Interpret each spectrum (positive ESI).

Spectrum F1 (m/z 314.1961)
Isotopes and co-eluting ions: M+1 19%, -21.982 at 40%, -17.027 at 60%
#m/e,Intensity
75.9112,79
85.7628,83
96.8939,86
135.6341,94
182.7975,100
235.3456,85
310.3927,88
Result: Tentative composition C16H28NO5+. A better scan would help confirm this. Much of the strong signal is not assigned to this ion. It comes off at 29.2 min. Energy setting: 30.

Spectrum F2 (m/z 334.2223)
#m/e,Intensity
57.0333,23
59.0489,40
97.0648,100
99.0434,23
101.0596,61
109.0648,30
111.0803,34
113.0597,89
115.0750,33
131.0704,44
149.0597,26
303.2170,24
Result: Likely formula C16H28O6 ([M+NH4]+, ion C16H32NO6+). Confidence 0.74. The spectrum may be mixed. It comes off at 29.2 min. Energy setting: 30.
Annotated peaks: 57.0333 C3H5O+; 59.0489 C3H7O+; 97.0648 C6H9O+; 99.0434 C5H7O2+; 101.0596 C5H9O2+; 109.0648 C7H9O+; 111.0803 C7H11O+; 113.0597 C6H9O2+; 115.0750 C6H11O2+; 131.0704 C6H11O3+; 149.0597 C9H9O2+

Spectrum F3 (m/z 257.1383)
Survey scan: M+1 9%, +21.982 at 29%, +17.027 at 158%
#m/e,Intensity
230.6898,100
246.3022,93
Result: Ion formula C13H21O5+; adduct and structure open. Another ion of the same compound would help confirm this. Much of the strong signal is not assigned to this ion. It comes off at 29.2 min. Energy setting: 30.

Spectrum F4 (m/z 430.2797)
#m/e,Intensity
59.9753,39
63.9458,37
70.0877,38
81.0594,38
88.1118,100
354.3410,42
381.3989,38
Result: Tentative composition C22H40NO7+. A better scan would help confirm this. Much of the strong signal is not assigned to this ion. The spectrum may be mixed. It comes off at 29.2 min. Energy setting: 30.

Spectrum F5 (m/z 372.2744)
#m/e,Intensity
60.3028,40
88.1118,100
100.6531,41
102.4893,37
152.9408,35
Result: Ion formula C20H38NO5+; adduct and structure open. A better scan would help confirm this. Much of the strong signal is not assigned to this ion. The spectrum may be mixed. It comes off at 29.2 min. Energy setting: 30.

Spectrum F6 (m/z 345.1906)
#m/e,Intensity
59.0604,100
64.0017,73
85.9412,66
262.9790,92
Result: Tentative composition C17H29O7+. Another ion of the same compound would help confirm this. Much of the strong signal is not assigned to this ion. The spectrum may be mixed. It comes off at 29.2 min. Energy setting: 30.

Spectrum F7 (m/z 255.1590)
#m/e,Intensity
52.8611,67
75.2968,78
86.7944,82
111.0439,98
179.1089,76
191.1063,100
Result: Tentative composition C14H23O4+. Much of the strong signal is not assigned to this ion. The spectrum may be mixed. It comes off at 29.2 min. Energy setting: 30.

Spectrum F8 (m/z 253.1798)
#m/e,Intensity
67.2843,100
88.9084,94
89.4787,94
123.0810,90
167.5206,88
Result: Ion formula C15H25O3+; adduct and structure open. A better scan would help confirm this. Much of the strong signal is not assigned to this ion. The spectrum may be mixed. It comes off at 29.2 min. Energy setting: 30.

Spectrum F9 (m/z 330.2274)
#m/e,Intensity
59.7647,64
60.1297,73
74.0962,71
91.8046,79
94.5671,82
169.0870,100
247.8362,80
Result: Ion formula C17H32NO5+; adduct and structure open. A better scan would help confirm this. Much of the strong signal is not assigned to this ion. The spectrum may be mixed. It comes off at 29.2 min. Energy setting: 30.

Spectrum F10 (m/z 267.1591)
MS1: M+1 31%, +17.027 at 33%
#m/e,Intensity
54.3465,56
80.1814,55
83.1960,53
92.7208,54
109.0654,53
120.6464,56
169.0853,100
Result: Ion formula C15H23O4+; adduct and structure open. A better scan would help confirm this. Much of the strong signal is not assigned to this ion. It comes off at 29.2 min. Energy setting: 30.

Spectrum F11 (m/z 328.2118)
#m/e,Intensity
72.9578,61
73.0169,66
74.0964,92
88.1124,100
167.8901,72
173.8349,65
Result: Tentative composition C17H30NO5+. A better scan would help confirm this. The spectrum may be mixed. It comes off at 29.2 min. Energy setting: 30.

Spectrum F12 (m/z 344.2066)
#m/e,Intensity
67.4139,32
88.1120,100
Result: Tentative composition C17H30NO6+. A better scan would help confirm this. Confidence 0.83. The spectrum may be mixed. It comes off at 29.2 min. Energy setting: 30.
Annotated peaks: 88.1120 C5H14N+

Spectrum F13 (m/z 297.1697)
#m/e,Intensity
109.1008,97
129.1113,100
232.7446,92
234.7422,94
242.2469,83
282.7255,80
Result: Tentative composition C16H25O5+. A better scan would help confirm this. Much of the strong signal is not assigned to this ion. The spectrum may be mixed. It comes off at 29.2 min. Energy setting: 30.

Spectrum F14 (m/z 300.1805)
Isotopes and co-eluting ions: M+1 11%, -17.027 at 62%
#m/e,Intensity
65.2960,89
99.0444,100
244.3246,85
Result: Ion formula C15H26NO5+; adduct and structure open. Another ion of the same compound would help confirm this. Much of the strong signal is not assigned to this ion. It comes off at 29.2 min. Energy setting: 30.

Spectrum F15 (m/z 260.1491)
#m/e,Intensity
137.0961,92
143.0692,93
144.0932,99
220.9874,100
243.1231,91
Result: Tentative composition C12H22NO5+. Confidence 0.80. It comes off at 29.2 min. Energy setting: 30.
Annotated peaks: 137.0961 C9H13O+; 143.0692 C7H11O3+; 144.0932 C11H12+•; 243.1231 C12H19O5+ loss of NH3

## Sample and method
Organism: Caenorhabditis elegans
Acquired on: Thermo Orbitrap ID-X Tribrid
Sample: medium: NGM plates with OP50, 51 mM NaCl; time: day 1 adult; genotype: wild type; method: positive mode lipidomics, C18; material: whole worms (day 1 adults); chromatography: Reversed phase; Thermo Accucore Vanquish C18+ UHPLC (100 x 2.1mm, 1.5um)
Data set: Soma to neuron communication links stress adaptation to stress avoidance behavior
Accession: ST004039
